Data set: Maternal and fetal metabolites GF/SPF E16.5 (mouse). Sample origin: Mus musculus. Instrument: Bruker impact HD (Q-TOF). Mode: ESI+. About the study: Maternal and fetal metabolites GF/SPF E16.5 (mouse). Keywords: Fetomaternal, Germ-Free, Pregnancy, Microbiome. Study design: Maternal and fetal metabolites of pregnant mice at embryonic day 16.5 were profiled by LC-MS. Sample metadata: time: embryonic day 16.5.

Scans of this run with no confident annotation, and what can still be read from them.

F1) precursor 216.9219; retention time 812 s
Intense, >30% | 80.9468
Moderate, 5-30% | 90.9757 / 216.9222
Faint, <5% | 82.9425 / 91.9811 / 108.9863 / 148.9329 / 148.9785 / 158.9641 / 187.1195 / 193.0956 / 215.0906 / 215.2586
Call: Reads as salt cluster ion (C2O2ClF3Na3+).

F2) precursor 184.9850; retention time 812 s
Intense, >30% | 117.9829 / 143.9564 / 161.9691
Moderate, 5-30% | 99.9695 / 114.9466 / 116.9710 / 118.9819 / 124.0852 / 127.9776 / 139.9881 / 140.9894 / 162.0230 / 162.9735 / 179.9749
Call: Likely inorganic or metal-containing ion.

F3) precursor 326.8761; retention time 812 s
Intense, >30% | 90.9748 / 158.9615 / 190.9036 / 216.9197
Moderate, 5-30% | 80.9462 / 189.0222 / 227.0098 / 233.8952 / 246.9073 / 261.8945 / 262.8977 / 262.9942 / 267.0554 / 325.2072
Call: Likely inorganic or metal-containing ion. This scan alone may not settle the call.

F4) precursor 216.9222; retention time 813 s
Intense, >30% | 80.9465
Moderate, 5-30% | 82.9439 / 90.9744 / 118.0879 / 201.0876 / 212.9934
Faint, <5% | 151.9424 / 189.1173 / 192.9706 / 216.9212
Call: Reads as salt cluster ion (C2O2ClF3Na3+).

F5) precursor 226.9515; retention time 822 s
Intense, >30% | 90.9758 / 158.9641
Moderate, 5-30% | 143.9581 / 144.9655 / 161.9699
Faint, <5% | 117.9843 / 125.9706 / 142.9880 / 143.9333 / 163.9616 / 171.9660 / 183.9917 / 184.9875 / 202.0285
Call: Likely inorganic or metal-containing ion.

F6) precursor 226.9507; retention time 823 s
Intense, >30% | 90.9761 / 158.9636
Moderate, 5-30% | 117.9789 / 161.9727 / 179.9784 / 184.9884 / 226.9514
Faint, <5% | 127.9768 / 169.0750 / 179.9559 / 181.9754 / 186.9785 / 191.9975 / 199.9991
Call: Likely inorganic or metal-containing ion.

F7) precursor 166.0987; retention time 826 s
Intense, >30% | 124.0867 [C6H10N3+ (C2H2O lost)] / 166.0980 [C8H12N3O+ precursor]
Moderate, 5-30% | 80.9482 / 86.0622 / 104.1307 / 108.0053 / 123.1139 / 125.0803 / 125.1083 / 148.0905
Call: Composition C8H12N3O+; not identified further. This scan alone may not settle the call.

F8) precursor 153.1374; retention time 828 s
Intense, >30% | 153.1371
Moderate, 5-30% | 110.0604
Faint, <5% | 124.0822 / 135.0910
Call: Tentative composition C9H17N2+. This scan alone may not settle the call.

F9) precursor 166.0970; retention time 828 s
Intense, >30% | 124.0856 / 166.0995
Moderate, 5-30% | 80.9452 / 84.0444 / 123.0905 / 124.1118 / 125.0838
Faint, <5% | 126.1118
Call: Losses from the precursor: C2H2O to 124.0856, HNCO to 123.0905. Tentative formulas, best first: C8H12N3O+ (70% of fragment height). If right, neutral C8H11N3O, [M+H]+. Under C8H12N3O+: fragments: 124.0856 C6H10N3+, 123.0905 C7H11N2+, 84.0444 C4H6NO+. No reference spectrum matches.

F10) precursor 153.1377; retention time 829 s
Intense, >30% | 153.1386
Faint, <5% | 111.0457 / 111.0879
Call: Tentative composition C9H17N2+. This scan alone may not settle the call.

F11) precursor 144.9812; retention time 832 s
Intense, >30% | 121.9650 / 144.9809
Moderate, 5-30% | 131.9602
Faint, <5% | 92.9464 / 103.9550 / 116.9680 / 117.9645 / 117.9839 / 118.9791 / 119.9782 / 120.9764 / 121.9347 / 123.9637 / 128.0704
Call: Likely inorganic or metal-containing ion.

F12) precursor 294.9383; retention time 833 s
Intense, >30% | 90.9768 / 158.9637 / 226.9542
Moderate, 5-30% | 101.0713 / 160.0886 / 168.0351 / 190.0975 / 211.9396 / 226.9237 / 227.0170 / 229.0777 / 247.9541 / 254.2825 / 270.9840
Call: Likely inorganic or metal-containing ion.

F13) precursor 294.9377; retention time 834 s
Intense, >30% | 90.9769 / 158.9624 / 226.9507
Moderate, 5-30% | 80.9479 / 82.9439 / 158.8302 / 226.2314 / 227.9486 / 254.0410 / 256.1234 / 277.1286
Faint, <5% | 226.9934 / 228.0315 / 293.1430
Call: Reads as salt cluster ion (C4O4F6Na3+).

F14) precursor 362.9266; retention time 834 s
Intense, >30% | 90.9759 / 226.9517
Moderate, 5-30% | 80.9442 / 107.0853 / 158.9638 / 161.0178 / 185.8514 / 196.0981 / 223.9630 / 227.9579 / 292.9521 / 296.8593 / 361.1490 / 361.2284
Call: Likely inorganic or metal-containing ion.

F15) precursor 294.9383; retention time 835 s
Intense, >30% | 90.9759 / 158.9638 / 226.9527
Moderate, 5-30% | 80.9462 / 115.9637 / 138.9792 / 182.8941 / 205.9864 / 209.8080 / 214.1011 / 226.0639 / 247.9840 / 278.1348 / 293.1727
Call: Reads as salt cluster ion (C4O4F6Na3+).
